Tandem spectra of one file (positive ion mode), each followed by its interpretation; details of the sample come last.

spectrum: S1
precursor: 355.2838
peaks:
  95.086: 721  # C7H11+
  105.071: 449  # C8H9+
  107.086: 484  # C8H11+
  109.101: 650  # C8H13+
  119.086: 394  # C9H11+
  123.117: 369  # C9H15+
  133.101: 631  # C10H13+
  135.117: 438  # C10H15+
  147.117: 510  # C11H15+
  161.131: 559  # C12H17+
  175.148: 451  # C13H19+
  245.227: 812  # C18H29+
  263.236: 1000  # C18H31O+ (C3H8O3 lost)
  337.271: 465  # C21H37O3+ (H2O lost)
Call: Ion C21H39O4+, likely [M+H]+ of C21H38O4; structure open. RT = 10.1 min

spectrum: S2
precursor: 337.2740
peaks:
  91.054: 176  # C7H7+
  95.086: 729  # C7H11+
  105.069: 388  # C8H9+
  107.087: 430  # C8H11+
  109.100: 662  # C8H13+
  119.086: 269  # C9H11+
  133.100: 508  # C10H13+
  135.117: 231  # C10H15+
  147.117: 265  # C11H15+
  161.130: 221
  162.131: 216
  189.160: 185
  263.239: 175  # C18H31O+ (C3H6O2 lost)
  337.273: 1000  # C21H37O3+ (precursor)
Call: Ion formula C21H37O3+; adduct and structure open. This scan alone may not settle the call. RT = 10.1 min

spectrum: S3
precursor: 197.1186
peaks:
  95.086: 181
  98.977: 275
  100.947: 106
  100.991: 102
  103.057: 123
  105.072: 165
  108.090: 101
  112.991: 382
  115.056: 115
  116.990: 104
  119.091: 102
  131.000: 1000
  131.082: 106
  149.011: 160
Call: Probably not a sample metabolite as such: calcium adduct ion, CaC8H19N3+. RT = 10.2 min

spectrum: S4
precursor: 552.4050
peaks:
  131.001: 262
  137.133: 207  # C10H17+
  184.073: 308  # C5H15NO4P+
  209.116: 177  # C12H17O3+
  210.126: 344
  295.188: 243  # C17H27O4+
  299.194: 1000
  300.202: 234
  311.184: 246
  311.188: 302
  317.185: 239
  319.195: 207
  330.202: 183  # C13H33NO6P+
  362.256: 209
Call: A weak lead: LPC 20:0, C28H58NO7P, [M+H]+. This scan alone may not settle the call. RT = 10.6 min

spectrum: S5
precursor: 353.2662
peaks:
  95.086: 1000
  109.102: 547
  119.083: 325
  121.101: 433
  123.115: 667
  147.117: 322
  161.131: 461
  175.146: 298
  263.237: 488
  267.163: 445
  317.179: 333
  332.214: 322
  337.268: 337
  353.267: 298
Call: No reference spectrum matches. Formula: undetermined. Small ions: 147.117 C11H15+, 109.102 C8H13+, 95.086 C7H11+. RT = 10.4 min

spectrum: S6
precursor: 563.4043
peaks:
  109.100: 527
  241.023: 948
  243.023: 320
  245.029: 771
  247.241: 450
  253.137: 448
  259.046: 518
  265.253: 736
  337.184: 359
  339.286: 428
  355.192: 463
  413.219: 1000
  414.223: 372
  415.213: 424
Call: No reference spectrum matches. Formula: undetermined. RT = 10.7 min

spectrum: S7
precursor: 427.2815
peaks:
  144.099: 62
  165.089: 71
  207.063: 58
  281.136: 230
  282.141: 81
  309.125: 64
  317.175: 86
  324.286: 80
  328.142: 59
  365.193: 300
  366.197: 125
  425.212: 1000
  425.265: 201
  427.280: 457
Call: Ion formula probably C25H40NaO4+. Another ion of the same compound would help confirm this. Much of the strong signal is not assigned to this ion. RT = 10.4 min

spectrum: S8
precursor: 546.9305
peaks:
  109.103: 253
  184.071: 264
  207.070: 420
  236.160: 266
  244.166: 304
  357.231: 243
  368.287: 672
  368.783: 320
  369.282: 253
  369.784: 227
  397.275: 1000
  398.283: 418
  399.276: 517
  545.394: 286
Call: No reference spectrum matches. Formula: undetermined. RT = 10.8 min

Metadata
Species: Mus musculus
Acquired on: maXis
Preparation in this study: Aqueous and organic extraction fractions; LC-MS on a Bruker maXis QTOF.
Study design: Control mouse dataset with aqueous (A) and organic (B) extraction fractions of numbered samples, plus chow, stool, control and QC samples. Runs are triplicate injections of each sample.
Sample metadata: extract: aqueous
Study: Mouse dataset
